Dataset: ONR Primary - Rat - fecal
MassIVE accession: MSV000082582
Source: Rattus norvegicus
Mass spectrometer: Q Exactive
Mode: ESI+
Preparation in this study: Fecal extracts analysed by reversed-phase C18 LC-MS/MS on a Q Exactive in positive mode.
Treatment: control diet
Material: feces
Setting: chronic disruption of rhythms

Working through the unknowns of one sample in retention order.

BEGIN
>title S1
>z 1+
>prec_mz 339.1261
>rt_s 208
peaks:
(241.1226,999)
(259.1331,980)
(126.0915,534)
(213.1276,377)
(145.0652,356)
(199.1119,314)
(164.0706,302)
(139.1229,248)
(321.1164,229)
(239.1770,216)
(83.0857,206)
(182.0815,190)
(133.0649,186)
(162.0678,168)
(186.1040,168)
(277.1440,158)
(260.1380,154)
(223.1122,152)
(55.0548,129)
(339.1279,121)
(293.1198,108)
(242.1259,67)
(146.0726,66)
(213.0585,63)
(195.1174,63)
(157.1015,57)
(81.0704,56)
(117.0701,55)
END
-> Mass differences fit H2O to 321.1164. By mass alone: 157.1015 C12H13+, 139.1229 C8H15N2+, 126.0915 C7H12NO+, 117.0701 C9H9+, 83.0857 C6H11+, 81.0704 C6H9+, 55.0548 C4H7+.

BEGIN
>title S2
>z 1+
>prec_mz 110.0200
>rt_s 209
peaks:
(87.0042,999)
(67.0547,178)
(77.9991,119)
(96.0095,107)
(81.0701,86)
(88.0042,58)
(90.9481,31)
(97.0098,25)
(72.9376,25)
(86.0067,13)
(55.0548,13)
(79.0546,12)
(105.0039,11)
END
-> Likely magnesium adduct ion: MgC2H4N3O+. This scan alone may not settle the call. (p = 0.90)

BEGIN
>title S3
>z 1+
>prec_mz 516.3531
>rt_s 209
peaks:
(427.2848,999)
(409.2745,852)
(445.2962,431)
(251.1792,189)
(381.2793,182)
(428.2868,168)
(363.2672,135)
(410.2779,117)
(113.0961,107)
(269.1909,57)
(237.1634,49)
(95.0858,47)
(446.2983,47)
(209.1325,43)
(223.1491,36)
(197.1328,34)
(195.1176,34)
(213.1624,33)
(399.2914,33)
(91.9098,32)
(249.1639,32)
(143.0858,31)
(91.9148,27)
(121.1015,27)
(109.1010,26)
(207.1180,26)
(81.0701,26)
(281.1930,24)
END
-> Likely formula C27H46O8 ([M+NH4]+, ion C27H50NO8+). Class: Steroids and steroid derivatives. (p = 0.88).
Peak assignments: 95.0858 C7H11+ | 113.0961 C7H13O+ | 209.1325 C16H17+ | 237.1634 C18H21+ | 251.1792 C19H23+ | 269.1909 C19H25O+ | 381.2793 C26H37O2+ loss of CH13NO6 | 427.2848 C27H39O4+ loss of H11NO4 | 445.2962 C27H41O5+ loss of H9NO3

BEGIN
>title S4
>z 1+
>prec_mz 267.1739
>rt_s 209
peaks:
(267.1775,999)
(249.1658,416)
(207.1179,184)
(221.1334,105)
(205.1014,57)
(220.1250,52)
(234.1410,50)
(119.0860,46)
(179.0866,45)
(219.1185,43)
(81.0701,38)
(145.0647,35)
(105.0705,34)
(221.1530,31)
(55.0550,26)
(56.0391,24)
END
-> Mass differences fit C2H6O to 221.1334. By mass alone: 119.0860 C9H11+, 105.0705 C8H9+, 81.0701 C6H9+.

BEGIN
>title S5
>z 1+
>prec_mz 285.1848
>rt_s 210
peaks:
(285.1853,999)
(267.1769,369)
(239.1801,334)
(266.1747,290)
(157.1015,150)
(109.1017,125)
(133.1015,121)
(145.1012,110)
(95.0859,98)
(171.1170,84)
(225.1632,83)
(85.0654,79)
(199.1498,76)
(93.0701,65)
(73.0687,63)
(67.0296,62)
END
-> Ion formula C19H25O2+; adduct and structure open. (p = 0.98).
Peak assignments: 85.0654 C5H9O+ | 93.0701 C7H9+ loss of C12H16O2 | 95.0859 C7H11+ loss of C12H14O2 | 109.1017 C8H13+ loss of C11H12O2 | 133.1015 C10H13+ loss of C9H12O2 | 145.1012 C11H13+ loss of C8H12O2 | 157.1015 C12H13+ loss of C7H12O2 | 171.1170 C13H15+ loss of C6H10O2 | 225.1632 C17H21+ loss of C2H4O2 | 239.1801 C18H23+ loss of CH2O2 | 285.1853 C19H25O2+ precursor
Ranked candidates: formestane, CC12CCC3C(CCC4=C(O)C(=O)CCC43C)C1CCC2=O as [M+H-H2O]+ 14% | CC12CCC3C(=CC=C4CC(=O)CCC43C)C1CCC2=O as [M+H]+ 12% | CC1=CC2=CC(=O)CC3C(=O)C2(C1)C(C)CC1C3C1(C)C as [M+H]+ 4% | none of these 70%

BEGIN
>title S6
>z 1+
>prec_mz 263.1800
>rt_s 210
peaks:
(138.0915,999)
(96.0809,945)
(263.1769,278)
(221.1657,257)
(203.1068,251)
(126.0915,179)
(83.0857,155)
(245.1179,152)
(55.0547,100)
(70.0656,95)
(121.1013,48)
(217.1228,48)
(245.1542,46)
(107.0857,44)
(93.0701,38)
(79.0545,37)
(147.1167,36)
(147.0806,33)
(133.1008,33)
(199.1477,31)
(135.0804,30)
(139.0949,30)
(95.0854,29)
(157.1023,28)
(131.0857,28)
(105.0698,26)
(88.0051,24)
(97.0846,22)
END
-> By mass alone: 83.0857 C6H11+, 70.0656 C4H8N+, 55.0547 C4H7+.

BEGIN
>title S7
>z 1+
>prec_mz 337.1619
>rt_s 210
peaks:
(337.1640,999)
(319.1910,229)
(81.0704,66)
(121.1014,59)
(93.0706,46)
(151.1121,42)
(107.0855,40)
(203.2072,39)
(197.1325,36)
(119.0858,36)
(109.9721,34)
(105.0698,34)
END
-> Tentative composition C16H26NaO6+. This spectrum alone may not be enough to confirm it. (p = 0.59).
Peak assignments: 81.0704 C6H9+ | 93.0706 C7H9+ | 105.0698 C8H9+ | 107.0855 C8H11+ | 119.0858 C9H11+ | 121.1014 C9H13+ | 151.1121 C10H15O+ loss of C6H11NaO5 | 197.1325 C15H17+ loss of CH9NaO6 | 337.1640 C16H26NaO6+ precursor

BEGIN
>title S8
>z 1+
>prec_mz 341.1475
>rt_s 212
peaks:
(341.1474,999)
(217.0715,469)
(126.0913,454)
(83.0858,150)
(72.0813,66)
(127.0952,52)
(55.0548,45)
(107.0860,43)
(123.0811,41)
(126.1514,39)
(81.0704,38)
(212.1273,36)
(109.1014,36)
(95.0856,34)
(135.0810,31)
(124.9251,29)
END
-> Tentative composition C17H22N2NaO4+. This scan alone may not settle the call. (p = 0.77).
Peak assignments: 55.0548 C4H7+ | 72.0813 C4H10N+ | 81.0704 C6H9+ | 83.0858 C6H11+ | 95.0856 C7H11+ | 107.0860 C8H11+ | 109.1014 C8H13+ | 123.0811 C8H11O+ | 126.0913 C7H12NO+ | 135.0810 C9H11O+ | 217.0715 C10H12NNaO3+• | 341.1474 C17H22N2NaO4+ precursor

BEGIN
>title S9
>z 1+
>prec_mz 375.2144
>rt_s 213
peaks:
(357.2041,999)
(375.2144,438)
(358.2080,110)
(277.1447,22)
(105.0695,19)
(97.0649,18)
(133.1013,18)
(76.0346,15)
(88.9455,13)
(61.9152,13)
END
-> Tentatively Prostaglandin E2, CCCCCC(O)C=CC1C(O)CC(=O)C1CC=CCCCC(=O)O or a related isomer (C20H32O5, [M+Na]+). (p = 0.60).
Peak assignments: 357.2041 C20H30NaO4+ loss of H2O | 375.2144 C20H32NaO5+ precursor
Ranked candidates for C20H32O5 [M+Na]+: Prostaglandin E2, CCCCCC(O)C=CC1C(O)CC(=O)C1CC=CCCCC(=O)O 34% | PGI2, CCCCCC(O)C=CC1C(O)CC2OC(=CCCCC(=O)O)CC21 27% | Prostaglandin H2, CCCCCC(O)C=CC1C2CC(OO2)C1CC=CCCCC(=O)O 8% | none of these 31%

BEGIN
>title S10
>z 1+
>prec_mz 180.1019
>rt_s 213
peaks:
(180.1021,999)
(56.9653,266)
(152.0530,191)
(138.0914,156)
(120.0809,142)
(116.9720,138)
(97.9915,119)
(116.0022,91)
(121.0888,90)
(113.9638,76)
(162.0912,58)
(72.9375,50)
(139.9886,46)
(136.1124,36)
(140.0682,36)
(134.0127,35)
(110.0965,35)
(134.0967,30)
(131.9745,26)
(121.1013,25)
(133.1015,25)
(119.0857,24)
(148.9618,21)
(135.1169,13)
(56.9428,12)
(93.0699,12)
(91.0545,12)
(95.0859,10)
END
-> Tentative composition C10H14NO2+.

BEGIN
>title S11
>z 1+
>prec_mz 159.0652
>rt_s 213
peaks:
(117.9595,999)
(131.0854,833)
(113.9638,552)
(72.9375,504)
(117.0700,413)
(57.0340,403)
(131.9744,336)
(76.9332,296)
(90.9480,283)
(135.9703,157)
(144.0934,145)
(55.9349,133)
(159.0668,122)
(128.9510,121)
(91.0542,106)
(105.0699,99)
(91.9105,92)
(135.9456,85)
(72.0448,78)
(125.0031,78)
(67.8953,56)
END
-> Tentative composition C7H11O4+. This scan alone may not settle the call.

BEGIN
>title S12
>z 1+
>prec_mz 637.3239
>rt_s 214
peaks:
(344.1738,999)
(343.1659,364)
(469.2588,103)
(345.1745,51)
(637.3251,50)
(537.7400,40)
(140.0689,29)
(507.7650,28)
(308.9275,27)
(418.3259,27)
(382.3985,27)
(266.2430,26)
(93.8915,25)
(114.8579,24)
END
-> Tentative composition C34H45N4O8+. Another ion of the same compound would help confirm this. (p = 0.50).
Peak assignments: 343.1659 C19H23N2O4+ | 344.1738 C19H24N2O4+• | 637.3251 C34H45N4O8+ precursor

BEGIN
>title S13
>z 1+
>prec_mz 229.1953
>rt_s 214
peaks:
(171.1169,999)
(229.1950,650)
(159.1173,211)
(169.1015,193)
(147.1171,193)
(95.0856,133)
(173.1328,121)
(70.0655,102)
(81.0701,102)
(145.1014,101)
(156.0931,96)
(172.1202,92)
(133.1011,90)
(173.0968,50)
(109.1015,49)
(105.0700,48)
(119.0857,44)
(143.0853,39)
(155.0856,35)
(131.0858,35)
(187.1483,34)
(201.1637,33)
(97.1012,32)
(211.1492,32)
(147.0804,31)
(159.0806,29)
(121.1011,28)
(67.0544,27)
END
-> Mass differences fit C4H8 to 173.1328. By mass alone: 173.1328 C13H17+, 171.1169 C13H15+, 159.1173 C12H15+, 147.1171 C11H15+, 145.1014 C11H13+, 133.1011 C10H13+, 95.0856 C7H11+, 81.0701 C6H9+.

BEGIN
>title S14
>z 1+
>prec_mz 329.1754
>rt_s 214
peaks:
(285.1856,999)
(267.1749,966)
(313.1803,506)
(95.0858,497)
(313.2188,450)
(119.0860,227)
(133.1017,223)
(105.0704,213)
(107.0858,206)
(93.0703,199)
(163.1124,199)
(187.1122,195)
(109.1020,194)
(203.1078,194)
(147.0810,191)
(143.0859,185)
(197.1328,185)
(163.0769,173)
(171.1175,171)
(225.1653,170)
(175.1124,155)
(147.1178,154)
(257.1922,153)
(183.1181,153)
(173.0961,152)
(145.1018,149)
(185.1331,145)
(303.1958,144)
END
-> Tentative composition C20H25O4+. Another ion of the same compound would help confirm this. (p = 0.83).
Peak assignments: 93.0703 C7H9+ | 95.0858 C7H11+ | 105.0704 C8H9+ | 107.0858 C8H11+ | 109.1020 C8H13+ | 119.0860 C9H11+ | 133.1017 C10H13+ loss of C10H12O4 | 143.0859 C11H11+ loss of C9H14O4 | 145.1018 C11H13+ loss of C9H12O4 | 147.0810 C10H11O+ loss of C10H14O3 | 147.1178 C11H15+ loss of C9H10O4 | 163.1124 C11H15O+ loss of C9H10O3 | 171.1175 C13H15+ loss of C7H10O4 | 173.0961 C12H13O+ loss of C8H12O3 | 175.1124 C12H15O+ loss of C8H10O3 | 183.1181 C14H15+ loss of C6H10O4 | 185.1331 C14H17+ loss of C6H8O4 | 187.1122 C13H15O+ loss of C7H10O3 | 197.1328 C15H17+ loss of C5H8O4 | 203.1078 C13H15O2+ loss of C7H10O2 | 267.1749 C19H23O+ loss of CH2O3 | 285.1856 C19H25O2+ loss of CO2

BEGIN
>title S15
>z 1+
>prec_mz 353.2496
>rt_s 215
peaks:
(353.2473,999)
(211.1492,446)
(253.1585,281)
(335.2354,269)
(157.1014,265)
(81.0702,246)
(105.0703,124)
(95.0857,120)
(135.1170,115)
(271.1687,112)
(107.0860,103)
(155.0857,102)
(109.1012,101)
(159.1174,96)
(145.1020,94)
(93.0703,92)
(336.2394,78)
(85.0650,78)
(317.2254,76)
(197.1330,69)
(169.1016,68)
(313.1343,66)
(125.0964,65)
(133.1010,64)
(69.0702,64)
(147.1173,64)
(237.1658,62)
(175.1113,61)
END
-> By mass alone: 169.1016 C13H13+, 159.1174 C12H15+, 157.1014 C12H13+, 155.0857 C12H11+, 147.1173 C11H15+, 145.1020 C11H13+, 135.1170 C10H15+, 133.1010 C10H13+, 125.0964 C8H13O+, 109.1012 C8H13+, 107.0860 C8H11+, 105.0703 C8H9+, 95.0857 C7H11+, 93.0703 C7H9+, 85.0650 C5H9O+, 81.0702 C6H9+, 69.0702 C5H9+.

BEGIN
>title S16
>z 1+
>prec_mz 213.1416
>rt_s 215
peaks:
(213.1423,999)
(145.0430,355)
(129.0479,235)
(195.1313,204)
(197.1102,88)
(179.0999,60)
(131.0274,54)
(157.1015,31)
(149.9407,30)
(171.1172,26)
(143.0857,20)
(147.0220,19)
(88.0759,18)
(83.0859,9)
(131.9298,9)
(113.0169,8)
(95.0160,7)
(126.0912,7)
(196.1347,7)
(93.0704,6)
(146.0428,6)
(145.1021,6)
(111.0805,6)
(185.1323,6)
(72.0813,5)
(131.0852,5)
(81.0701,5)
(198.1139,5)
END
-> Mass differences fit H2O to 195.1313.

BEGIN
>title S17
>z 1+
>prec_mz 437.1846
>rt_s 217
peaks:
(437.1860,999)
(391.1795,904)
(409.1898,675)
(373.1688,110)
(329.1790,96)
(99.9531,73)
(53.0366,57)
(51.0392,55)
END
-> Mass differences fit CO to 409.1898, CH2O2 to 391.1795, CH2O2 + H2O to 373.1688.

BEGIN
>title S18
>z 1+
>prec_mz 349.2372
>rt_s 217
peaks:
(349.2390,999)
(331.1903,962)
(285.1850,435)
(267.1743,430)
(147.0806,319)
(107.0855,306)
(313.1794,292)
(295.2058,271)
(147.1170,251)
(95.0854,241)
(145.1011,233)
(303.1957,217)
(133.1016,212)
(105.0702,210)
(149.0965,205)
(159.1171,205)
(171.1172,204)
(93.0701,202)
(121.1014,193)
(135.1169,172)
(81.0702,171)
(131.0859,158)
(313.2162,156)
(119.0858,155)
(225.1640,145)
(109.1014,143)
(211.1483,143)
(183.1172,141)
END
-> Ion formula C21H33O4+; adduct and structure open. (p = 1.00).
Peak assignments: 81.0702 C6H9+ | 93.0701 C7H9+ | 95.0854 C7H11+ | 105.0702 C8H9+ | 107.0855 C8H11+ | 109.1014 C8H13+ | 119.0858 C9H11+ | 121.1014 C9H13+ | 131.0859 C10H11+ | 133.1016 C10H13+ | 135.1169 C10H15+ | 145.1011 C11H13+ | 147.0806 C10H11O+ | 147.1170 C11H15+ | 149.0965 C10H13O+ | 159.1171 C12H15+ loss of C9H18O4 | 171.1172 C13H15+ loss of C8H18O4 | 183.1172 C14H15+ loss of C7H18O4 | 267.1743 C19H23O+ loss of C2H10O3 | 285.1850 C19H25O2+ loss of C2H8O2 | 295.2058 C21H27O+ loss of 3 H2O | 303.1957 C19H27O3+ loss of C2H6O | 313.2162 C21H29O2+ loss of 2 H2O | 349.2390 C21H33O4+ precursor

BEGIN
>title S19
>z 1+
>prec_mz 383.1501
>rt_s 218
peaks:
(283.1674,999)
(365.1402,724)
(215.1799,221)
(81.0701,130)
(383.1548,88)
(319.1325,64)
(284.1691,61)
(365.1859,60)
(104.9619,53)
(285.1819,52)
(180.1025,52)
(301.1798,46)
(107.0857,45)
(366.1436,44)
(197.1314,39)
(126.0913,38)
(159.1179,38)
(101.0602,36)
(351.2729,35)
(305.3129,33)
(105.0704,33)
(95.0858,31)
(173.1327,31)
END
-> Tentative composition C17H28NaO6S+. (p = 0.64).
Peak assignments: 81.0701 C6H9+ | 104.9619 H2NaO3S+ | 107.0857 C8H11+ | 215.1799 C16H23+ loss of CH5NaO6S | 285.1819 C17H26NaO2+ loss of H2O4S | 365.1402 C17H26NaO5S+ loss of H2O | 383.1548 C17H28NaO6S+ precursor
